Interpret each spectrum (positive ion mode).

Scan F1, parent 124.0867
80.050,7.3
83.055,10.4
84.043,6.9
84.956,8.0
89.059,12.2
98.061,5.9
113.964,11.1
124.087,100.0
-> Tentative composition C6H10N3+. A better scan would help confirm this. Observed at 34 s.

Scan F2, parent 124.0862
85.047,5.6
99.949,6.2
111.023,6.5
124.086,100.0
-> Tentative composition C6H10N3+. A better scan would help confirm this. Observed at 38 s.

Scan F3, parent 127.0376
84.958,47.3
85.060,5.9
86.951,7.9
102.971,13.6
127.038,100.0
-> Likely inorganic or metal-containing ion. A better scan would help confirm this. Observed at 98 s.

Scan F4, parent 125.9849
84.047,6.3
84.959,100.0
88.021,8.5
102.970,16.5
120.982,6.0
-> Probably not a sample metabolite as such: calcium adduct ion, CaC3H4NO2+. Observed at 114 s.

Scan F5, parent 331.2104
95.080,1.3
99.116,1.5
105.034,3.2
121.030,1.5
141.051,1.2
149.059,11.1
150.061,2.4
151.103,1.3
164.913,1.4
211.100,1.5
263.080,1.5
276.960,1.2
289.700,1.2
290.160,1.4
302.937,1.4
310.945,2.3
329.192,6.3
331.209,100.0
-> Small ions: 99.116 C7H15+. Observed at 189 s.

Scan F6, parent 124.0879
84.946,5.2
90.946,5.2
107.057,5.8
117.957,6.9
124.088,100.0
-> Tentative composition C6H10N3+. A better scan would help confirm this. Observed at 245 s.

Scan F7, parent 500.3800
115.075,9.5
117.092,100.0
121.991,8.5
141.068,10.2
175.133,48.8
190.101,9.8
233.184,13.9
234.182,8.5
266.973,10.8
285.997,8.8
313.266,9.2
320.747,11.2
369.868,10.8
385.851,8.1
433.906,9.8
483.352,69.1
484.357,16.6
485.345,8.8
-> Losses from the precursor: NH3 to 483.352. Tentative formulas, best first: C28H51N3NaO3+ 0.28. Observed at 256 s.

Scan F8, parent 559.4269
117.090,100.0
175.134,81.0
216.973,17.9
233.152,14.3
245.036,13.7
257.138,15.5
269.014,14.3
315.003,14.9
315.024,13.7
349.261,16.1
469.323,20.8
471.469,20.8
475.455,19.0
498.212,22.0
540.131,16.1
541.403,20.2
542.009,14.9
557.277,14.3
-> No annotation. Observed at 276 s.

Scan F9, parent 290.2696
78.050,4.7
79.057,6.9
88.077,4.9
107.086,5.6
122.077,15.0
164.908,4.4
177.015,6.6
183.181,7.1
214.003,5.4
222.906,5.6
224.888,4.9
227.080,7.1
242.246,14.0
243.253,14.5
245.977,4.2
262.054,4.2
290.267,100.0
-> Tentative composition C16H36NO3+. A better scan would help confirm this. Observed at 282 s.

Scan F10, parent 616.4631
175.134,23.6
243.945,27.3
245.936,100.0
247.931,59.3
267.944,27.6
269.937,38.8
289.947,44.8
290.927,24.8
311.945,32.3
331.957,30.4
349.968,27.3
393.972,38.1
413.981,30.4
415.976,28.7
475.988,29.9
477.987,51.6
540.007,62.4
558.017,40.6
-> Ion formula C30H66NO11+; adduct and structure open. A better scan would help confirm this. Much of the strong signal is not assigned to this ion. Observed at 291 s.

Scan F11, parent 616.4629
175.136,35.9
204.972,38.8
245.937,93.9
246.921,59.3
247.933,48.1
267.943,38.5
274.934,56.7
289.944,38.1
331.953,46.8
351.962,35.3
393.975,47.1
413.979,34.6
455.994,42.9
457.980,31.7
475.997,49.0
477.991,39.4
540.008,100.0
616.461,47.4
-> Tentative composition C30H66NO11+. A better scan would help confirm this. Much of the strong signal is not assigned to this ion. Observed at 292 s.

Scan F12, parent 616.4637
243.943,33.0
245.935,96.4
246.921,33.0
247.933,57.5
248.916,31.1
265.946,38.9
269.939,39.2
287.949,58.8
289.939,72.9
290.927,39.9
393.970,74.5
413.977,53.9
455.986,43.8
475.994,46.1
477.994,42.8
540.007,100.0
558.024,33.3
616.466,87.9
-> Tentative composition C30H66NO11+. A better scan would help confirm this. Much of the strong signal is not assigned to this ion. Observed at 292 s.

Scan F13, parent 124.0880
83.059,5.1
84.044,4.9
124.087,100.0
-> Tentative composition C6H10N3+. A better scan would help confirm this. Observed at 299 s.
Peak formulas, by exact mass: 83.059: C4H7N2+ loss of C2H3N; 124.087: precursor

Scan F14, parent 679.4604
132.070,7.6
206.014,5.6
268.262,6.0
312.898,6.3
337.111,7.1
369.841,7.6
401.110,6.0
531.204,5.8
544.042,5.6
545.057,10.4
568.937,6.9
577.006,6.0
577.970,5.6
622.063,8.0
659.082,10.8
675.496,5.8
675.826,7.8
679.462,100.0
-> Tentative composition C33H68NaO12+. This ion alone may not settle the call. Observed at 307 s.

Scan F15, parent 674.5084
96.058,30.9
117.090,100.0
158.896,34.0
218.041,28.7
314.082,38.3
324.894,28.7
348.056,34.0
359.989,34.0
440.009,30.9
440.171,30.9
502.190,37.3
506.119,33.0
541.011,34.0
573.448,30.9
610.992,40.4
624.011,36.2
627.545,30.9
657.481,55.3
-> Tentative composition C33H72NO12+. A better scan would help confirm this. Much of the strong signal is not assigned to this ion. Observed at 308 s.

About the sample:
Instrument: impact
Study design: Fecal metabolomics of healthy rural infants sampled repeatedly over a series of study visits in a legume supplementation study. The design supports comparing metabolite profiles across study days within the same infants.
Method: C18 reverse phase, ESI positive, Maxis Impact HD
Run type: blank
Title: Malawi Legume Study
MassIVE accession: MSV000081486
